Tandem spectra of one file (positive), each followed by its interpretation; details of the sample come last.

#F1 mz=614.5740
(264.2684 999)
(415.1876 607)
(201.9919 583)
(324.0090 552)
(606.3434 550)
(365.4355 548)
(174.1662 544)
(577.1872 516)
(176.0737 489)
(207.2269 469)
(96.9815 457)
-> Best ion formula, uncertain: C37H76NO5+. Eluted at 1464 s.

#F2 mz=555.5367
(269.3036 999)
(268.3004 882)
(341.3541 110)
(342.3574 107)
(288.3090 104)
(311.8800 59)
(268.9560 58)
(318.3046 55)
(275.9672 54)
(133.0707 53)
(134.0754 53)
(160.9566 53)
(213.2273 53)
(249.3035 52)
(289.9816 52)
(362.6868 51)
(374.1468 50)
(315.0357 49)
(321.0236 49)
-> Best ion formula, uncertain: C35H71O4+. Another ion of the same compound would help confirm this. Much of the strong signal is not assigned to this ion. Eluted at 1465 s.

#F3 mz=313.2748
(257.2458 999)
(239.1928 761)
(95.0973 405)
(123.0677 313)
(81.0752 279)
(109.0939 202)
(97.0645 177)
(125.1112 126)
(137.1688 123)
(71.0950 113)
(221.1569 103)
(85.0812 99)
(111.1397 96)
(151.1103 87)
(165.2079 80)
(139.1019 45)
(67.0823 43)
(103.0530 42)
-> Composition C19H37O3+; not identified further. A better scan would help confirm this. Much of the strong signal is not assigned to this ion. Eluted at 1466 s.

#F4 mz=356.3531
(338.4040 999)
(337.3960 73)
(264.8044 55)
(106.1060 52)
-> Composition C22H46NO2+; not identified further. A better scan would help confirm this. Much of the strong signal is not assigned to this ion. Eluted at 1467 s.

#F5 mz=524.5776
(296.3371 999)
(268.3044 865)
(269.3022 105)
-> Best ion formula, uncertain: C35H74NO+. A better scan would help confirm this. Eluted at 1471 s.

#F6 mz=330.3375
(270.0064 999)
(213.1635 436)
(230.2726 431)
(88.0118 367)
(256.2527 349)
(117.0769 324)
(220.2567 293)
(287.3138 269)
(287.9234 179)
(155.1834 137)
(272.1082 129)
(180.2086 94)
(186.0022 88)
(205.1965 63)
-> Best ion formula, uncertain: C20H44NO2+. Much of the strong signal is not assigned to this ion. Eluted at 1472 s.

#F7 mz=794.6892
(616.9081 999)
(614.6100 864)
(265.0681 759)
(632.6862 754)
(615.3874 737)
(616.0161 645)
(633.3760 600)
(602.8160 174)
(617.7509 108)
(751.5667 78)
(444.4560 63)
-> Composition C48H92NO7+; not identified further. A better scan would help confirm this. Much of the strong signal is not assigned to this ion. Eluted at 1476 s.

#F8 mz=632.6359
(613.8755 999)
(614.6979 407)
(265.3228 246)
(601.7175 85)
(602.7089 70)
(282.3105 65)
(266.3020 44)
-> Composition C42H82NO2+; not identified further. A better scan would help confirm this. Much of the strong signal is not assigned to this ion. Eluted at 1477 s.

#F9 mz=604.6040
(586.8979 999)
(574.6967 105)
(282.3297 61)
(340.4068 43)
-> Composition C40H78NO2+; not identified further. A better scan would help confirm this. Much of the strong signal is not assigned to this ion. Eluted at 1480 s.

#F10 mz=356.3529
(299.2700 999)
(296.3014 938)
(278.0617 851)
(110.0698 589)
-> Composition C22H46NO2+; not identified further. Eluted at 1480 s.

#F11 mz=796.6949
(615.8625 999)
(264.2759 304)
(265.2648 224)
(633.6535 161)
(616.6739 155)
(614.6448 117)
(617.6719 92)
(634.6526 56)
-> Composition C48H92NO7+; not identified further. The selected precursor is its M+2 isotope peak. Eluted at 1480 s.

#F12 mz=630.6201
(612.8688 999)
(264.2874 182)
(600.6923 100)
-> Composition C42H80NO2+; not identified further. A better scan would help confirm this. Much of the strong signal is not assigned to this ion. Eluted at 1485 s.

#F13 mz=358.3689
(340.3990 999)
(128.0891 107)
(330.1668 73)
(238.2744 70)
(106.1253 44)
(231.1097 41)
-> Best ion formula, uncertain: C22H48NO2+. Eluted at 1486 s.

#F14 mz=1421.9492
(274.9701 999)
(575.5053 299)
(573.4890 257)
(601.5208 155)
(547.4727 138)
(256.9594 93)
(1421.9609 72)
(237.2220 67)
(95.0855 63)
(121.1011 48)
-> Tentatively the lipid CL 68:5 (C77H140O17P2, [M+Na]+). Another ion of the same compound would help confirm this. Eluted at 1486 s.

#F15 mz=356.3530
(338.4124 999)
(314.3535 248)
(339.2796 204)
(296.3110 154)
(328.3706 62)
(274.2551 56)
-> Composition C22H46NO2+; not identified further. Much of the strong signal is not assigned to this ion. Eluted at 1490 s.

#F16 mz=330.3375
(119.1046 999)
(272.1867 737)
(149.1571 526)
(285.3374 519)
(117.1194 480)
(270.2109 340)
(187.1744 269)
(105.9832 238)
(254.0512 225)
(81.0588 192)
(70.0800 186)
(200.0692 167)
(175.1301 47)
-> Best ion formula, uncertain: C20H44NO2+. Much of the strong signal is not assigned to this ion. Eluted at 1492 s.

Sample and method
Organism or sample type: Homo sapiens
MS platform: LTQ Orbitrap Velos
Preparation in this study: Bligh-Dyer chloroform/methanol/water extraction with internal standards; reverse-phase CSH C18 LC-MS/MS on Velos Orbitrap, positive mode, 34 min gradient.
This injection: strain: HEK293T; time: 48 h; material: cells; treatment: viral protein orf6 plasmid
Study: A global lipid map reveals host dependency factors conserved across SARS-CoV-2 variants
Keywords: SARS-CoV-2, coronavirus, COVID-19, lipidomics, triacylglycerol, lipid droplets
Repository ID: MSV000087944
